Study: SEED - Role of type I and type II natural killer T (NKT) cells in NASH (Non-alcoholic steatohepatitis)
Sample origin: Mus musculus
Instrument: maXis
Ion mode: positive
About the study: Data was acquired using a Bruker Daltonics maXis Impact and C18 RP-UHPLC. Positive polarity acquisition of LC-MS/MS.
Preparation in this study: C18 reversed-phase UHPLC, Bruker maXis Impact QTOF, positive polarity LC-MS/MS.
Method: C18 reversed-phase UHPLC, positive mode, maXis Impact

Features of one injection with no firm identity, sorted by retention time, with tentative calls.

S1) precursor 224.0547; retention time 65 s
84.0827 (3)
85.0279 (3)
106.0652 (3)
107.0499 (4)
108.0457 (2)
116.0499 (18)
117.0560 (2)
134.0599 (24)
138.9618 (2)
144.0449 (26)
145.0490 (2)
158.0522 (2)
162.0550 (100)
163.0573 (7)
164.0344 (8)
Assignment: C10H10NO5+; most likely C10H9NO5 as [M+H]+. No structure assigned.
Annotated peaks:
  164.0344: C8H6NO3+
  162.0550: C9H8NO2+
  144.0449: C9H6NO+
  134.0599: C8H8NO+
  116.0499: C8H6N+
Ranked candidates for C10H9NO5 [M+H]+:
  0.45 2,3-dihydro-3,5-dihydroxy-2-oxo-3-indoleacetic acid, O=C(O)CC1(O)C(=O)Nc2ccc(O)cc21
  0.55 something else

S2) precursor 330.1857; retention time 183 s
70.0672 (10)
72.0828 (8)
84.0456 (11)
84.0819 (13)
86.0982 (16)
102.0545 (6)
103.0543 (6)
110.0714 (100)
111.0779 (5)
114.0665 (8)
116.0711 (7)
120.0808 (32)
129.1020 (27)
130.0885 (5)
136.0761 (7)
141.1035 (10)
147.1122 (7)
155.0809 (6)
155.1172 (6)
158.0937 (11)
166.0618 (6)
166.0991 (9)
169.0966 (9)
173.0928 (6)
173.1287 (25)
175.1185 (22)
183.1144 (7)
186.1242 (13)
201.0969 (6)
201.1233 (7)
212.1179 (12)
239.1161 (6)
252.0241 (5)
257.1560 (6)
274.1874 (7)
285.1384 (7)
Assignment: Ion formula probably C15H28N3O3S+. This ion alone may not settle the call.
Annotated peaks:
  212.1179: C13H14N3+
  201.1233: C9H17N2O3+
  186.1242: C8H16N3O2+
  173.1287: C8H17N2O2+
  173.0928: C7H13N2O3+
  169.0966: C8H13N2O2+
  166.0618: C7H8N3O2+
  155.1172: C8H15N2O+
  155.0809: C7H11N2O2+
  147.1122: C6H15N2O2+
  136.0761: C8H10NO+
  129.1020: C6H13N2O+
  120.0808: C8H10N+
  116.0711: C5H10NO2+
  114.0665: C4H8N3O+
  110.0714: C5H8N3+
  103.0543: C8H7+
  102.0545: C4H8NO2+

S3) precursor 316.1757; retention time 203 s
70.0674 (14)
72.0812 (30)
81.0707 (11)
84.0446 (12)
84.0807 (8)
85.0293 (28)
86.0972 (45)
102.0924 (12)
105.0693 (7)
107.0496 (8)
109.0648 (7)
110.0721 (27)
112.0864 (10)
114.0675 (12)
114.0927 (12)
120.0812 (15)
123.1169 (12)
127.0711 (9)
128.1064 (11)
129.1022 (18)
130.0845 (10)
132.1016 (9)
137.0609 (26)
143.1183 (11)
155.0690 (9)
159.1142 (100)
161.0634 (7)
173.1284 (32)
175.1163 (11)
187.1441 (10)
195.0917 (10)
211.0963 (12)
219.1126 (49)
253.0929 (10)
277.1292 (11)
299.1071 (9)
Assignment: Fragments with one fitting formula: 143.1183 C7H15N2O+, 129.1022 C6H13N2O+, 123.1169 C9H15+, 120.0812 C8H10N+, 112.0864 C5H10N3+, 109.0648 C7H9O+, 107.0496 C7H7O+, 105.0693 C8H9+, 86.0972 C5H12N+, 84.0807 C5H10N+, 84.0446 C4H6NO+, 72.0812 C4H10N+. Often a marker: 86.0972 (leucine or isoleucine immonium); isomers are possible. Formula: undetermined. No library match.
